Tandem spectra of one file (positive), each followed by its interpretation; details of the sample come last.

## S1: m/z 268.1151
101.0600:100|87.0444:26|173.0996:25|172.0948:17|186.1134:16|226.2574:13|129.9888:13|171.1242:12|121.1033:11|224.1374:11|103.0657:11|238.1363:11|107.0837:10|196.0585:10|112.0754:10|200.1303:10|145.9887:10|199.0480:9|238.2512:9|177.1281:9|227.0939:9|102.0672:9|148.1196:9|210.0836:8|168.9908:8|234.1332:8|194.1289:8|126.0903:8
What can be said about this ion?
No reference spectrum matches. Formula candidates: C13H18NO5+ (58% of fragment height). Low-mass fragments fit 87.0444 C4H7O2+. RT = 10.8 min

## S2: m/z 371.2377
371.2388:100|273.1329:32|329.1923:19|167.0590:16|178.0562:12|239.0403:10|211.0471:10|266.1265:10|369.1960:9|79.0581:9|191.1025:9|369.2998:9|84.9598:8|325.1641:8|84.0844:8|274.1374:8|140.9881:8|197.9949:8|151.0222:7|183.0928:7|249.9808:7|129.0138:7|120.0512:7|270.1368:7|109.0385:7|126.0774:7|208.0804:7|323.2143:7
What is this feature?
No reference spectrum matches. Formula: undetermined. Precursor loses C3H6 to 329.1923. RT = 5.2 min

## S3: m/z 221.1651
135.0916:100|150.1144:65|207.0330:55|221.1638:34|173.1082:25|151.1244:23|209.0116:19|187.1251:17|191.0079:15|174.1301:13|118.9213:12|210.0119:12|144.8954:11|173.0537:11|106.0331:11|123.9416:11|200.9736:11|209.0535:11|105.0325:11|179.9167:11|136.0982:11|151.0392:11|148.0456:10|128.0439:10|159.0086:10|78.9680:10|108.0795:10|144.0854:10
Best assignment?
Likely formula C13H20N2O ([M+H]+, ion C13H21N2O+). Class: Diazines. A better scan would help confirm this. RT = 5.1 min.
Annotated peaks: 105.0325 C7H5O+ | 108.0795 C7H10N+ | 135.0916 C8H11N2+ | 151.1244 C9H15N2+ | 173.1082 C11H13N2+ | 187.1251 C12H15N2+ | 221.1638 C13H21N2O+ (precursor)

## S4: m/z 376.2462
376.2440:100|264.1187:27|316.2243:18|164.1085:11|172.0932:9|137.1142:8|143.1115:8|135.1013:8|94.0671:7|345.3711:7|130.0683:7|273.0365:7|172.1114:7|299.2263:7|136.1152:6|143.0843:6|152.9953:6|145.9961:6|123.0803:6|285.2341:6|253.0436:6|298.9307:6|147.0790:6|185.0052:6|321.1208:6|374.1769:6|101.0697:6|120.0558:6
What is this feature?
Tentative composition C22H34NO4+. A better scan would help confirm this. RT = 7.7 min

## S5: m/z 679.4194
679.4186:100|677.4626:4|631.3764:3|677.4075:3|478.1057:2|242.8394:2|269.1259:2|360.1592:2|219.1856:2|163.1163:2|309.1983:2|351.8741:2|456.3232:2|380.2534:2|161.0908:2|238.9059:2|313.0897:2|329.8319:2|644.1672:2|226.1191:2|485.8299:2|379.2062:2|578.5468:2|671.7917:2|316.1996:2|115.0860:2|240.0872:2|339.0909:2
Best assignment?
Ion formula C39H60NaO8+; adduct and structure open. This ion alone may not settle the call. RT = 8.3 min

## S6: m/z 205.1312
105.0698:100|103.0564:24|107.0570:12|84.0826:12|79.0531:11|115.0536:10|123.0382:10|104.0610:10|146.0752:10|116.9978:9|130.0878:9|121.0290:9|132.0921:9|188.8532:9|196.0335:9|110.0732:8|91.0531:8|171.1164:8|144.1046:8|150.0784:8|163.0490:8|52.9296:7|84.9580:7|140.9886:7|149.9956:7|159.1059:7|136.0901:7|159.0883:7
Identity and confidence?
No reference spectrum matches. Formula candidates: C12H17N2O+ (46% of fragment height). Low-mass fragments fit 84.0826 C5H10N+. RT = 4.9 min

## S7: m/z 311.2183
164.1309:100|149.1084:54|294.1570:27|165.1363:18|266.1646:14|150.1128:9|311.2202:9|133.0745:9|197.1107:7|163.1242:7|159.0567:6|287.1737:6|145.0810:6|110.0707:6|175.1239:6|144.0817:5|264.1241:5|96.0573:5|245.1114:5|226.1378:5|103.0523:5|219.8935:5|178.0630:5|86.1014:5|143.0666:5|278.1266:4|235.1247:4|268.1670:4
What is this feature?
Ion formula C16H32NaO4+; adduct and structure open. This ion alone may not settle the call. Much of the strong signal is not assigned to this ion. RT = 4.9 min

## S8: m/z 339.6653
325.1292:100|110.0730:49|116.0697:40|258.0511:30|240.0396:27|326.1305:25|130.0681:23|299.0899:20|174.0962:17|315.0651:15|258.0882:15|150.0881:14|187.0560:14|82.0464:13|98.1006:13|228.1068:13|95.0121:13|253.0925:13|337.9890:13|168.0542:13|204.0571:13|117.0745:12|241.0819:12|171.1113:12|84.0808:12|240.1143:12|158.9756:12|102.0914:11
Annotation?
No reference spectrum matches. Formula: undetermined. Low-mass fragments fit 116.0697 C5H10NO2+, 84.0808 C5H10N+. RT = 5.3 min

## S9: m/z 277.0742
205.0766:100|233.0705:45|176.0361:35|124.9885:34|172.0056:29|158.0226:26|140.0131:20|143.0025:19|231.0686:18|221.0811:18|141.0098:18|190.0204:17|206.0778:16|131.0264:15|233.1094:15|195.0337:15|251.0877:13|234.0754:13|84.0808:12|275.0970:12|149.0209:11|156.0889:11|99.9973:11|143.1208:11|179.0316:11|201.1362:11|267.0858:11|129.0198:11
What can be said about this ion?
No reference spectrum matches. Formula: undetermined. Precursor loses CH2O2 to 231.0686. Low-mass fragments fit 84.0808 C5H10N+. RT = 4.9 min

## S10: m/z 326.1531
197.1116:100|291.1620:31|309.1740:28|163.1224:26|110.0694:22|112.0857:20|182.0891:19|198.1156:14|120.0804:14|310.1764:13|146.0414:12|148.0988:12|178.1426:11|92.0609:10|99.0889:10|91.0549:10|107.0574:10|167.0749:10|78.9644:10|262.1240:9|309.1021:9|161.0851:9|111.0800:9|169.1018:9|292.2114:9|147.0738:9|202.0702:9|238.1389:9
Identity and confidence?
Tentative composition C18H20N3O3+. A better scan would help confirm this. Much of the strong signal is not assigned to this ion. RT = 5.0 min

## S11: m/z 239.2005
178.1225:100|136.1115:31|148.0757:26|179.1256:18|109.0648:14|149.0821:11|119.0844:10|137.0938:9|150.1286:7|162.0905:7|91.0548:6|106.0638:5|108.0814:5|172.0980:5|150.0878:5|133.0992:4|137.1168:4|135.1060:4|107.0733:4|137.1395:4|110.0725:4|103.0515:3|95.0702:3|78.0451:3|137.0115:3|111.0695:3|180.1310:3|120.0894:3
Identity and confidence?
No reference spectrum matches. Formula: undetermined. RT = 5.1 min

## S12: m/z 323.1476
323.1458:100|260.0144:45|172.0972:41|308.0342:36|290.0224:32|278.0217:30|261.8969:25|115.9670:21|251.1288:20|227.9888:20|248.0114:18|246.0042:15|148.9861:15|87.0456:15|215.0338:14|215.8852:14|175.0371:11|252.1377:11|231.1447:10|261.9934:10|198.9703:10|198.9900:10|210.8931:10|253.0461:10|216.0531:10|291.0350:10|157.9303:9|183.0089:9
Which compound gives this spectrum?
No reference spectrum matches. Formula: undetermined. Low-mass fragments fit 87.0456 C4H7O2+. RT = 13.8 min

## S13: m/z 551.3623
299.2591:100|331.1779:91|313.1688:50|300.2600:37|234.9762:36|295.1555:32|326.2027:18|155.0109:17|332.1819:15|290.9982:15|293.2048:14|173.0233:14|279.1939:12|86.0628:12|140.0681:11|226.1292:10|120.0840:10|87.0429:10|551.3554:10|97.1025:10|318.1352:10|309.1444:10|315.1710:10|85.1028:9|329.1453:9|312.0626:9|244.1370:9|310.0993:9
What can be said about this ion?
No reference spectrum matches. Formula: undetermined. Low-mass fragments fit 97.1025 C7H13+, 87.0429 C4H7O2+, 85.1028 C6H13+. RT = 6.3 min

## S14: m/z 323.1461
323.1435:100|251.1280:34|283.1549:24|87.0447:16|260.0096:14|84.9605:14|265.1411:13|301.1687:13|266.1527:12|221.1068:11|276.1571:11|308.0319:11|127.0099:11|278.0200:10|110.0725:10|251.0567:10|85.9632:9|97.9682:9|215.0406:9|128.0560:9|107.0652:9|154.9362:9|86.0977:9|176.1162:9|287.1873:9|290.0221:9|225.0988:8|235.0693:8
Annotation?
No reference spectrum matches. Formula: undetermined. Low-mass fragments fit 87.0447 C4H7O2+, 86.0977 C5H12N+. RT = 5.6 min

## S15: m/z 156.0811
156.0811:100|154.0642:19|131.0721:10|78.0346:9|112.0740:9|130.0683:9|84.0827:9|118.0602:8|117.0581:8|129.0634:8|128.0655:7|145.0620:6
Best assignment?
Likely formula C11H9N ([M+H]+, ion C11H10N+). RT = 10.6 min

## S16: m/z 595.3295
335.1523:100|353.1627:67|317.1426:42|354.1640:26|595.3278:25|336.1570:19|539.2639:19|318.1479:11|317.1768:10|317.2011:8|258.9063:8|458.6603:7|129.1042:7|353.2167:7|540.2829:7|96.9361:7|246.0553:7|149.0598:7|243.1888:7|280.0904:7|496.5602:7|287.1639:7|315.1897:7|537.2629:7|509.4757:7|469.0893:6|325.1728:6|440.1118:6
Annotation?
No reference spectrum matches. Formula: undetermined. Precursor loses C4H8 to 539.2639. Low-mass fragments fit 129.1042 C6H13N2O+. RT = 6.3 min

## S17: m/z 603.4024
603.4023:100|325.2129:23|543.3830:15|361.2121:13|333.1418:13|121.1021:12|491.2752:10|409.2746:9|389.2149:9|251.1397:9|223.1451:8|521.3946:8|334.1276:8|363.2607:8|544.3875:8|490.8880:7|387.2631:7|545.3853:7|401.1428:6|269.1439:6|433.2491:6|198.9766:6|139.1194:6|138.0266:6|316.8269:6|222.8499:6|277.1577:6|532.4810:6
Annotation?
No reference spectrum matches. Formula: undetermined. Precursor loses C2H4O2 to 543.3830. Low-mass fragments fit 121.1021 C9H13+. RT = 8.8 min

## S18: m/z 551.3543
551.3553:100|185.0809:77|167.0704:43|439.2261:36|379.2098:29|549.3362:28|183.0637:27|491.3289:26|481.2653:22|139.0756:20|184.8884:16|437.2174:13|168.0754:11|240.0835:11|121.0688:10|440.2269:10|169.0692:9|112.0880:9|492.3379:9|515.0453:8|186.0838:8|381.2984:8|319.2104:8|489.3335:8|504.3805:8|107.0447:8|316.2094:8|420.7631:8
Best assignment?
Likely formula C29H52O8 ([M+Na]+, ion C29H52NaO8+). RT = 9.2 min.
Annotated peaks: 139.0756 C8H11O2+ | 167.0704 C9H11O3+ | 169.0692 C5H13O6+ | 185.0809 C9H13O4+ | 319.2104 C16H31O6+ | 379.2098 C19H32NaO6+ | 437.2174 C21H34NaO8+ | 439.2261 C21H36NaO8+ | 491.3289 C27H48NaO6+ | 551.3553 C29H52NaO8+ (precursor)

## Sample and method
Source given for the study: environmental samples
Acquired on: maXis
Preparation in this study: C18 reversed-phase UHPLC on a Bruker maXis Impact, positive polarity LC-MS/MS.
Material: bacterial isolate
Setting: cave
Data set: Cave Bacteria Metabolic Profiling
